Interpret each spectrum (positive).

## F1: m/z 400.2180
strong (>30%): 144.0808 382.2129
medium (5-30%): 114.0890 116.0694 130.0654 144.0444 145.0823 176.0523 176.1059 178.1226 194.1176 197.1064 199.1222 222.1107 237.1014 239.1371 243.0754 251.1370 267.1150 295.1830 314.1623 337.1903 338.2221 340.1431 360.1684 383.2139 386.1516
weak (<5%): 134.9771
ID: Likely formula C22H29N3O4 ([M+H]+, ion C22H30N3O4+). Retention 6.1 min.
Peaks: 114.0890 = C6H12NO+; 116.0694 = C5H10NO2+; 130.0654 = C9H8N+; 144.0444 = C9H6NO+; 144.0808 = C10H10N+; 176.1059 = C11H14NO+; 178.1226 = C11H16NO+; 194.1176 = C11H16NO2+; 197.1064 = C13H13N2+; 199.1222 = C13H15N2+; 222.1107 = C12H16NO3+; 237.1014 = C15H13N2O+; 239.1371 = C12H19N2O3+; 243.0754 = C13H11N2O3+; 251.1370 = C13H19N2O3+; 267.1150 = C21H15+; 314.1623 = C21H20N3+ (CH10O4 lost); 337.1903 = C21H25N2O2+ (CH5NO2 lost); 338.2221 = C21H28N3O+ (CH2O3 lost); 382.2129 = C22H28N3O3+ (H2O lost)

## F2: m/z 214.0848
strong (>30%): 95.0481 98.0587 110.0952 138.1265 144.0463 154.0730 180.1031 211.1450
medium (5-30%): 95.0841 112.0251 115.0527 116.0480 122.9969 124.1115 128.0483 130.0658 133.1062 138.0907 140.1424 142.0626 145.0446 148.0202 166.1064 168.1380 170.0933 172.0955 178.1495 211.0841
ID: Candidate ion formulas, none certain: C13H12NO2+, score 0.72. Under C13H12NO2+: assigned ions: 142.0626 C10H8N+, 130.0658 C9H8N+, 128.0483 C9H6N+, 116.0480 C8H6N+, 115.0527 C9H7+, 98.0587 C5H8NO+, 95.0481 C6H7O+. Retention 5.7 min.

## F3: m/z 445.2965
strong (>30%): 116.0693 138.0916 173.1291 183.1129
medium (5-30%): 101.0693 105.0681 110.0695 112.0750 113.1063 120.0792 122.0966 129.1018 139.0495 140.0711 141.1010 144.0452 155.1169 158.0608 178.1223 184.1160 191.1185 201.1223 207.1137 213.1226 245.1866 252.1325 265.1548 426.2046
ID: Likely formula C21H40N4O6 ([M+H]+, ion C21H41N4O6+). A better scan would help confirm this. Retention 5.8 min.
Peaks: 101.0693 = C4H9N2O+; 105.0681 = C8H9+; 110.0695 = C5H8N3+; 112.0750 = C6H10NO+; 113.1063 = C6H13N2+; 116.0693 = C5H10NO2+; 122.0966 = C8H12N+; 129.1018 = C6H13N2O+; 138.0916 = C8H12NO+; 139.0495 = C6H7N2O2+; 140.0711 = C7H10NO2+; 141.1010 = C7H13N2O+; 144.0452 = C9H6NO+; 155.1169 = C8H15N2O+; 158.0608 = C10H8NO+; 173.1291 = C8H17N2O2+; 178.1223 = C11H16NO+; 183.1129 = C9H15N2O2+; 191.1185 = C11H15N2O+; 201.1223 = C9H17N2O3+; 213.1226 = C10H17N2O3+; 245.1866 = C12H25N2O3+

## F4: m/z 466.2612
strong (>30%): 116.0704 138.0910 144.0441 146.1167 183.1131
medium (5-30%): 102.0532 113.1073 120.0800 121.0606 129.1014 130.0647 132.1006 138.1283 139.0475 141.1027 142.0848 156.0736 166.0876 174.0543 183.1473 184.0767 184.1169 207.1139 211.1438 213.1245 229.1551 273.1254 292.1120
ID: By mass alone: 138.1283 C9H16N+, 116.0704 C5H10NO2+, 113.1073 C6H13N2+, 102.0532 C4H8NO2+. Retention 6.0 min.

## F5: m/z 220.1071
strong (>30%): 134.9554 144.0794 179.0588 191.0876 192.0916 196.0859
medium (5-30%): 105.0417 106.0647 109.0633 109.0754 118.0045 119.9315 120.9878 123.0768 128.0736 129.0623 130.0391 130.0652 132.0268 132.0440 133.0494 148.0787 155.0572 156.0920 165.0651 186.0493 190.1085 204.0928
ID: Mass differences fit CH2O2 + H2O to 156.0920. Retention 6.0 min.

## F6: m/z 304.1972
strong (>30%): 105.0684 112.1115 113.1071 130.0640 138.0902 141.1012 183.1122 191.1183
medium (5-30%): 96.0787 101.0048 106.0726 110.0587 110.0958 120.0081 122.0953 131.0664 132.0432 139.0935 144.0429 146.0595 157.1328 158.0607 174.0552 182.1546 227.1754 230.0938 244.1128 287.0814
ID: By mass alone: 113.1071 C6H13N2+, 112.1115 C7H14N+. Retention 5.8 min.

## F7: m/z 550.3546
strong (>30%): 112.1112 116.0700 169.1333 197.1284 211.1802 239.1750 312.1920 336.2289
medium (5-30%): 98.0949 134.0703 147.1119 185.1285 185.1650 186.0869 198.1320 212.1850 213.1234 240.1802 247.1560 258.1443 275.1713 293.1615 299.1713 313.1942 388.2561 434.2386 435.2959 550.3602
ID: By mass alone: 116.0700 C5H10NO2+, 112.1112 C7H14N+, 98.0949 C6H12N+. Retention 5.9 min.

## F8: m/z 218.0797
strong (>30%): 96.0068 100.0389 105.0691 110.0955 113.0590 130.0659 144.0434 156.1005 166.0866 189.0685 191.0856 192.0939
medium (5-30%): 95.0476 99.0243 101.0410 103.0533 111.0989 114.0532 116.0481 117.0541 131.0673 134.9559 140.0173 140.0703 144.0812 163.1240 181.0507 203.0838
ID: Tentative composition C12H12NO3+. Retention 5.8 min.

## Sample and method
Sample origin: Photorhabdus or Xenorhabdus
Mass spectrometer: impact
Preparation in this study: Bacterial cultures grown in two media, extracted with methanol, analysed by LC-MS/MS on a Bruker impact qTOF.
Method: Bruker impact qTOF LC-MS/MS
Extract: methanol
Material: bacterial culture extract
Project: PhotoXeno Thai screen
Tags: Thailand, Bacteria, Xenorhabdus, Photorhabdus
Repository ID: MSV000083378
